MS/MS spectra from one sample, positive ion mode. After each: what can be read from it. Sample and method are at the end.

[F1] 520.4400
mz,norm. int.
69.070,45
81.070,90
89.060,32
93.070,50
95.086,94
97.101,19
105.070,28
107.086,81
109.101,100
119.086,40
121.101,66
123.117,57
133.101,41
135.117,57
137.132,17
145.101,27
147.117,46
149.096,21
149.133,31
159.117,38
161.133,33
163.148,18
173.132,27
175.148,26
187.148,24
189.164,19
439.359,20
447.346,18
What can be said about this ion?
Ion formula probably C32H58NO4+. This scan alone may not settle the call. RT = 5.4 min.
Annotated peaks: m/z 69.070 C5H9+; m/z 81.070 C6H9+; m/z 93.070 C7H9+; m/z 95.086 C7H11+; m/z 97.101 C7H13+; m/z 105.070 C8H9+; m/z 107.086 C8H11+; m/z 109.101 C8H13+; m/z 119.086 C9H11+; m/z 123.117 C9H15+; m/z 135.117 C10H15+; m/z 137.132 C10H17+; m/z 145.101 C11H13+; m/z 147.117 C11H15+; m/z 149.096 C10H13O+; m/z 149.133 C11H17+; m/z 159.117 C12H15+; m/z 161.133 C12H17+; m/z 163.148 C12H19+; m/z 173.132 C13H17+; m/z 175.148 C13H19+; m/z 187.148 C14H19+; m/z 189.164 C14H21+; m/z 439.359 C30H47O2+ (loss of C2H11NO2); m/z 447.346 C28H47O4+ (loss of C4H11N)

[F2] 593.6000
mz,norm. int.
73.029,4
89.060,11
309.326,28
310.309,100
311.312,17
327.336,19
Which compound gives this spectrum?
[M+H]+ of C38H76N2O2; probably CCCCCCCCCCCCCCCCCC(=O)NCCNC(=O)CCCCCCCCCCCCCCCCC or a near isomer. Likely class: Fatty Acyls. RT = 5.9 min.
Annotated peaks: m/z 73.029 C3H5O2+; m/z 309.326 C20H41N2+; m/z 310.309 C20H40NO+; m/z 327.336 C20H43N2O+
Ranked candidates for C38H76N2O2 [M+H]+: CCCCCCCCCCCCCCCCCC(=O)NCCNC(=O)CCCCCCCCCCCCCCCCC 74%; something else 26%

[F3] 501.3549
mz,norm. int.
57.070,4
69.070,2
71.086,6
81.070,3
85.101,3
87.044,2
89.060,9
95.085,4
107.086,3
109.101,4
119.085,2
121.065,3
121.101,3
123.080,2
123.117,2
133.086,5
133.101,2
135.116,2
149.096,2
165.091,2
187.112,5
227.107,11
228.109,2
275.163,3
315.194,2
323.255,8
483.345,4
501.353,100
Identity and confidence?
C29H50NaO5+; most likely C29H50O5 as [M+Na]+. No structure assigned. This scan alone may not settle the call. RT = 5.3 min.
Annotated peaks: m/z 57.070 C4H9+; m/z 69.070 C5H9+; m/z 71.086 C5H11+; m/z 81.070 C6H9+; m/z 85.101 C6H13+; m/z 87.044 C4H7O2+; m/z 95.085 C7H11+; m/z 107.086 C8H11+; m/z 109.101 C8H13+; m/z 119.085 C9H11+; m/z 121.065 C8H9O+; m/z 123.080 C8H11O+; m/z 123.117 C9H15+; m/z 135.116 C10H15+; m/z 149.096 C10H13O+; m/z 165.091 C10H13O2+; m/z 187.112 C13H15O+; m/z 227.107 C15H15O2+; m/z 315.194 C18H28NaO3+ (loss of C11H22O2); m/z 323.255 C18H36NaO3+ (loss of C11H14O2); m/z 483.345 C29H48NaO4+ (loss of H2O); m/z 501.353 precursor

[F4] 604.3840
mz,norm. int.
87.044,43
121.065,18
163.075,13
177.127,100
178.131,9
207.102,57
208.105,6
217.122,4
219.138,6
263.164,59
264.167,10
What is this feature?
Likely Cc1cc(CCC(=O)OCCOCCOCCOC(=O)CCc2cc(C)c(O)c(C(C)(C)C)c2)cc(C(C)(C)C)c1O (C34H50O8, [M+NH4]+). RT = 5.9 min.
Annotated peaks: m/z 87.044 C4H7O2+; m/z 121.065 C8H9O+; m/z 163.075 C10H11O2+; m/z 177.127 C12H17O+; m/z 207.102 C12H15O3+; m/z 217.122 C14H17O2+; m/z 219.138 C14H19O2+; m/z 263.164 C16H23O3+
Ranked candidates for C34H50O8 [M+NH4]+: Cc1cc(CCC(=O)OCCOCCOCCOC(=O)CCc2cc(C)c(O)c(C(C)(C)C)c2)cc(C(C)(C)C)c1O 85%; something else 15%

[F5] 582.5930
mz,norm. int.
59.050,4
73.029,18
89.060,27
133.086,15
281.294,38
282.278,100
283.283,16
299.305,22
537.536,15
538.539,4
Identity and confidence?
Ion formula probably C36H76N3O2+. RT = 5.9 min.
Annotated peaks: m/z 59.050 C3H7O+; m/z 73.029 C3H5O2+; m/z 281.294 C18H37N2+; m/z 282.278 C18H36NO+; m/z 299.305 C18H39N2O+; m/z 537.536 C34H69N2O2+ (loss of C2H7N)
Ranked candidates for C36H72N2O2 [M+NH4]+: N-[2-(hexadecanoylamino)ethyl]octadecanamide, CCCCCCCCCCCCCCCCCC(=O)NCCNC(=O)CCCCCCCCCCCCCCC 16%; something else 84%

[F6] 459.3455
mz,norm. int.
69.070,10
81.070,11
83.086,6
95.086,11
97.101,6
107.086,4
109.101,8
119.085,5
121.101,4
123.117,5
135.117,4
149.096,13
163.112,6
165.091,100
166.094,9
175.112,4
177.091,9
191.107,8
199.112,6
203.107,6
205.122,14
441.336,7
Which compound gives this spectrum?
C29H47O4+; most likely C29H46O4 as [M+H]+. No structure assigned. RT = 5.6 min.
Annotated peaks: m/z 69.070 C5H9+; m/z 81.070 C6H9+; m/z 83.086 C6H11+; m/z 95.086 C7H11+; m/z 97.101 C7H13+; m/z 107.086 C8H11+; m/z 109.101 C8H13+; m/z 119.085 C9H11+; m/z 123.117 C9H15+; m/z 135.117 C10H15+; m/z 149.096 C10H13O+; m/z 163.112 C11H15O+; m/z 165.091 C10H13O2+; m/z 175.112 C12H15O+; m/z 177.091 C11H13O2+; m/z 191.107 C12H15O2+; m/z 199.112 C14H15O+; m/z 203.107 C13H15O2+; m/z 205.122 C13H17O2+; m/z 441.336 C29H45O3+ (loss of H2O)
Ranked candidates for C29H46O4 [M+H]+: CC(=CCCC(C)CCCC(C)CCCC1(C)CCc2c(C)c(O)c(C)c(C)c2O1)C(=O)O (in silico) 14%; Cc1c(C)c2c(c(C=O)c1O)CCC(C)(C(=O)CCC(C)CCCC(C)CCCC(C)C)O2 10%; something else 76%

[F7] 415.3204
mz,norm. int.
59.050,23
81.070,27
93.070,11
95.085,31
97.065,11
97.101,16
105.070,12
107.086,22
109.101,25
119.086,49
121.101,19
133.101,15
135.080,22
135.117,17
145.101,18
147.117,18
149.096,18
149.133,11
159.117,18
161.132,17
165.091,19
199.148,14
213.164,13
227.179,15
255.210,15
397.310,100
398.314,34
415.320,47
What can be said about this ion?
C27H43O3+; most likely C27H46O5 as [M+H-2H2O]+. No structure assigned. Likely class: Steroids and steroid derivatives. RT = 5.2 min.
Annotated peaks: m/z 59.050 C3H7O+; m/z 81.070 C6H9+; m/z 93.070 C7H9+; m/z 95.085 C7H11+; m/z 97.065 C6H9O+; m/z 97.101 C7H13+; m/z 105.070 C8H9+; m/z 107.086 C8H11+; m/z 109.101 C8H13+; m/z 119.086 C9H11+; m/z 135.080 C9H11O+; m/z 135.117 C10H15+; m/z 145.101 C11H13+; m/z 147.117 C11H15+; m/z 149.096 C10H13O+; m/z 149.133 C11H17+; m/z 159.117 C12H15+; m/z 161.132 C12H17+; m/z 165.091 C10H13O2+; m/z 199.148 C15H19+; m/z 213.164 C16H21+; m/z 227.179 C17H23+ (loss of C10H20O3); m/z 255.210 C19H27+ (loss of C8H16O3); m/z 397.310 C27H41O2+ (loss of H2O); m/z 415.320 precursor
Ranked candidates for C27H46O5 [M+H-2H2O]+: trihydroxycholestanoic acid, CC(CCCC(C)C1CCC2C3C(O)CC4CC(O)CCC4(C)C3CC(O)C12C)C(=O)O 14%; something else 86%

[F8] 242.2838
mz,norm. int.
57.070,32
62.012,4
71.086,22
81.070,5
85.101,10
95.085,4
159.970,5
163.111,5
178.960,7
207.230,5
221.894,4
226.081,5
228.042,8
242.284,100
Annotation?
Composition C16H36N+; not identified further. This scan alone may not settle the call. RT = 5.9 min.
Annotated peaks: m/z 57.070 C4H9+ (loss of C12H27N); m/z 71.086 C5H11+ (loss of C11H25N); m/z 85.101 C6H13+ (loss of C10H23N); m/z 242.284 precursor

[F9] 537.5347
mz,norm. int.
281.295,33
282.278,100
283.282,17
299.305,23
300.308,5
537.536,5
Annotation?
Tentatively N-[2-(hexadecanoylamino)ethyl]hexadecanamide, CCCCCCCCCCCCCCCC(=O)NCCNC(=O)CCCCCCCCCCCCCCC or a related isomer (C34H68N2O2, [M+H]+). RT = 5.9 min.
Annotated peaks: m/z 281.295 C18H37N2+; m/z 282.278 C18H36NO+; m/z 299.305 C18H39N2O+; m/z 537.536 precursor
Ranked candidates for C34H68N2O2 [M+H]+: N-[2-(hexadecanoylamino)ethyl]hexadecanamide, CCCCCCCCCCCCCCCC(=O)NCCNC(=O)CCCCCCCCCCCCCCC 68%; something else 32%

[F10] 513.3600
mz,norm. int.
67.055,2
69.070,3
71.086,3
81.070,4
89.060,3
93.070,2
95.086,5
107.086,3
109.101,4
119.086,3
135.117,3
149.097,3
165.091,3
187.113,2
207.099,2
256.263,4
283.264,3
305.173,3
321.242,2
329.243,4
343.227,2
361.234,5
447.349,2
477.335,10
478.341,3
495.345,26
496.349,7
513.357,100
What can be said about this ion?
Ion formula probably C32H49O5+. This scan alone may not settle the call. RT = 5.2 min.
Annotated peaks: m/z 67.055 C5H7+; m/z 69.070 C5H9+; m/z 71.086 C5H11+; m/z 81.070 C6H9+; m/z 93.070 C7H9+; m/z 95.086 C7H11+; m/z 107.086 C8H11+; m/z 109.101 C8H13+; m/z 119.086 C9H11+; m/z 135.117 C10H15+; m/z 149.097 C10H13O+; m/z 165.091 C10H13O2+; m/z 187.113 C13H15O+; m/z 283.264 C18H35O2+; m/z 305.173 C18H25O4+; m/z 321.242 C20H33O3+ (loss of C12H16O2); m/z 343.227 C22H31O3+ (loss of C10H18O2); m/z 447.349 C28H47O4+ (loss of C4H2O); m/z 477.335 C32H45O3+ (loss of 2 H2O); m/z 495.345 C32H47O4+ (loss of H2O); m/z 513.357 precursor
Ranked candidates for C32H48O5 [M+H]+: AKBA, CC(=O)OC1CCC2(C)C(CCC3(C)C2C(=O)C=C2C4C(C)C(C)CCC4(C)CCC23C)C1(C)C(=O)O 18%; something else 82%

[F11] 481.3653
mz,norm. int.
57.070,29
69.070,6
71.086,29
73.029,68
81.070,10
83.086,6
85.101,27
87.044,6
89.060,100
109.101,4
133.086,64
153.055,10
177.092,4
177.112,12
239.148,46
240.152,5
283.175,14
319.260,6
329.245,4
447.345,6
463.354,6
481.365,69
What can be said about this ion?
Ion formula probably C30H50NaO3+. This scan alone may not settle the call. RT = 5.8 min.
Annotated peaks: m/z 57.070 C4H9+; m/z 69.070 C5H9+; m/z 71.086 C5H11+; m/z 73.029 C3H5O2+; m/z 81.070 C6H9+; m/z 83.086 C6H11+; m/z 85.101 C6H13+; m/z 87.044 C4H7O2+; m/z 109.101 C8H13+; m/z 153.055 C8H9O3+; m/z 177.092 C11H13O2+; m/z 319.260 C19H36NaO2+ (loss of C11H14O); m/z 329.245 C20H34NaO2+ (loss of C10H16O); m/z 463.354 C30H48NaO2+ (loss of H2O); m/z 481.365 precursor

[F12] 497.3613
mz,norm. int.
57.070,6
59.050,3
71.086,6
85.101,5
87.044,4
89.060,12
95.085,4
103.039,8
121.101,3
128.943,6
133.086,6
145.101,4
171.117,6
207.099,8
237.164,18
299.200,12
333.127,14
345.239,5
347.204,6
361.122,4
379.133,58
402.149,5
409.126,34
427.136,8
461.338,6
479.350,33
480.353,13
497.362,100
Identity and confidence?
Ion formula probably C30H50NaO4+. This scan alone may not settle the call. RT = 5.5 min

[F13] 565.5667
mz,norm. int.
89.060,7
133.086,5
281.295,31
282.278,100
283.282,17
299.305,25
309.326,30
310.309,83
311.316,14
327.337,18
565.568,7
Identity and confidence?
[M+H]+ of C36H72N2O2; probably N-[2-(hexadecanoylamino)ethyl]octadecanamide, CCCCCCCCCCCCCCCCCC(=O)NCCNC(=O)CCCCCCCCCCCCCCC or a near isomer. Likely class: Fatty Acyls. RT = 5.9 min.
Annotated peaks: m/z 281.295 C18H37N2+; m/z 282.278 C18H36NO+; m/z 299.305 C18H39N2O+; m/z 309.326 C20H41N2+; m/z 310.309 C20H40NO+; m/z 327.337 C20H43N2O+; m/z 565.568 precursor
Ranked candidates for C36H72N2O2 [M+H]+: N-[2-(hexadecanoylamino)ethyl]octadecanamide, CCCCCCCCCCCCCCCCCC(=O)NCCNC(=O)CCCCCCCCCCCCCCC 73%; something else 27%

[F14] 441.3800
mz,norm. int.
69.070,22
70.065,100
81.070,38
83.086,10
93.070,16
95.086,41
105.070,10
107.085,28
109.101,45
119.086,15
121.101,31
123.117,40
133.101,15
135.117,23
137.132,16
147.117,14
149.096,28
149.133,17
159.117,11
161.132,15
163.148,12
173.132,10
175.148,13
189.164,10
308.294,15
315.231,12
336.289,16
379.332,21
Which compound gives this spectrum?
Ion formula probably C24H49N4O3+. RT = 5.5 min.
Annotated peaks: m/z 69.070 C5H9+; m/z 70.065 C4H8N+; m/z 81.070 C6H9+; m/z 83.086 C6H11+; m/z 93.070 C7H9+; m/z 95.086 C7H11+; m/z 105.070 C8H9+; m/z 107.085 C8H11+; m/z 109.101 C8H13+; m/z 119.086 C9H11+; m/z 123.117 C9H15+; m/z 135.117 C10H15+; m/z 137.132 C10H17+; m/z 147.117 C11H15+; m/z 149.096 C10H13O+; m/z 149.133 C11H17+; m/z 159.117 C12H15+; m/z 161.132 C12H17+; m/z 163.148 C12H19+; m/z 173.132 C13H17+; m/z 175.148 C13H19+; m/z 189.164 C14H21+; m/z 308.294 C20H38NO+ (loss of C4H11N3O2); m/z 336.289 C21H38NO2+ (loss of C3H11N3O); m/z 379.332 C23H43N2O2+ (loss of CH6N2O)

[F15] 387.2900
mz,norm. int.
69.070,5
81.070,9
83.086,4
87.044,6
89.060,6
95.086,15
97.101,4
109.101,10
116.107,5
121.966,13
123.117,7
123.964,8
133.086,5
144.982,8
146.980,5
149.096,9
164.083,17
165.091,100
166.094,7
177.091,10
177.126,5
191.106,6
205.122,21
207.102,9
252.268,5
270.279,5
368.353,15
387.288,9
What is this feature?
Composition C25H39O3+; not identified further. This scan alone may not settle the call. RT = 5.6 min.
Annotated peaks: m/z 69.070 C5H9+; m/z 81.070 C6H9+; m/z 83.086 C6H11+; m/z 87.044 C4H7O2+; m/z 95.086 C7H11+; m/z 97.101 C7H13+; m/z 109.101 C8H13+; m/z 123.117 C9H15+; m/z 149.096 C10H13O+; m/z 164.083 C10H12O2+•; m/z 165.091 C10H13O2+; m/z 177.091 C11H13O2+; m/z 177.126 C12H17O+; m/z 191.106 C12H15O2+ (loss of C13H24O); m/z 205.122 C13H17O2+ (loss of C12H22O); m/z 207.102 C12H15O3+ (loss of C13H24); m/z 387.288 precursor

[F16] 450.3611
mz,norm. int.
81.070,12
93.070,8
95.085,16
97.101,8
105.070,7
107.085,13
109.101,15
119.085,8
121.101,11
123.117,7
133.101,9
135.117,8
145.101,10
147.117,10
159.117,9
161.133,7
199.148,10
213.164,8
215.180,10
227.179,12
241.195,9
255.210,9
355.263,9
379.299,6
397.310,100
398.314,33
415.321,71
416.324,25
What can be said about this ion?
C27H48NO4+; most likely C27H44O4 as [M+NH4]+. No structure assigned. RT = 5.2 min.
Annotated peaks: m/z 81.070 C6H9+; m/z 93.070 C7H9+; m/z 95.085 C7H11+; m/z 97.101 C7H13+; m/z 105.070 C8H9+; m/z 107.085 C8H11+; m/z 109.101 C8H13+; m/z 119.085 C9H11+; m/z 123.117 C9H15+; m/z 135.117 C10H15+; m/z 145.101 C11H13+; m/z 147.117 C11H15+; m/z 159.117 C12H15+; m/z 161.133 C12H17+; m/z 199.148 C15H19+; m/z 213.164 C16H21+; m/z 215.180 C16H23+; m/z 227.179 C17H23+; m/z 241.195 C18H25+; m/z 355.263 C24H35O2+ (loss of C3H13NO2); m/z 379.299 C27H39O+ (loss of H9NO3); m/z 397.310 C27H41O2+ (loss of 2 H2O + NH3); m/z 415.321 C27H43O3+ (loss of H2O + NH3)
Ranked candidates for C27H44O4 [M+NH4]+: 3beta,7alpha-Dihydroxy-5-cholestenoate, CC(CCCC(C)C1CCC2C3C(O)C=C4CC(O)CCC4(C)C3CCC12C)C(=O)O 17%; CC(CCCC(C)C1CCC2C3=CCC4CC(O)CCC4(C)C3CC(O)C21C)C(=O)O (in silico) 3%; something else 80%

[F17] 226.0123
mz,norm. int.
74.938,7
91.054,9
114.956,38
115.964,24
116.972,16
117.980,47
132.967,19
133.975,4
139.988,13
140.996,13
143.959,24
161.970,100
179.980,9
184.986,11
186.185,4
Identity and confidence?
Likely inorganic or metal-containing ion. RT = 6.0 min

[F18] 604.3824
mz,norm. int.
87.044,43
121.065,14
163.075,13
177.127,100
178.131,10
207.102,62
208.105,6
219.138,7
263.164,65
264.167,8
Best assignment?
Likely Cc1cc(CCC(=O)OCCOCCOCCOC(=O)CCc2cc(C)c(O)c(C(C)(C)C)c2)cc(C(C)(C)C)c1O (C34H50O8, [M+NH4]+). RT = 5.7 min.
Annotated peaks: m/z 87.044 C4H7O2+; m/z 121.065 C8H9O+; m/z 163.075 C10H11O2+; m/z 177.127 C12H17O+; m/z 207.102 C12H15O3+; m/z 219.138 C14H19O2+; m/z 263.164 C16H23O3+
Ranked candidates for C34H50O8 [M+NH4]+: Cc1cc(CCC(=O)OCCOCCOCCOC(=O)CCc2cc(C)c(O)c(C(C)(C)C)c2)cc(C(C)(C)C)c1O 85%; something else 15%

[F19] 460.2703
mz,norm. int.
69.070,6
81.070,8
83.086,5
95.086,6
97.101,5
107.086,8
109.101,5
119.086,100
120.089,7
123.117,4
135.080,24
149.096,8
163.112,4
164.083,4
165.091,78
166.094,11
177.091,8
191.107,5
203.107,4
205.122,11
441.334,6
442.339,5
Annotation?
Ion formula probably C27H34N5O2+. This scan alone may not settle the call. RT = 6.0 min.
Annotated peaks: m/z 69.070 C5H9+; m/z 81.070 C6H9+; m/z 83.086 C6H11+; m/z 95.086 C7H11+; m/z 97.101 C7H13+; m/z 107.086 C8H11+; m/z 109.101 C8H13+; m/z 119.086 C9H11+; m/z 123.117 C9H15+; m/z 135.080 C9H11O+; m/z 149.096 C10H13O+; m/z 163.112 C11H15O+; m/z 165.091 C10H13O2+; m/z 177.091 C11H13O2+; m/z 191.107 C12H15O2+; m/z 203.107 C13H15O2+; m/z 205.122 C13H17O2+

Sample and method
Source: Rattus norvegicus
Instrument: Q Exactive
Material: feces
Dataset: ONR RatStudy
Keywords: Sleep Deprivation
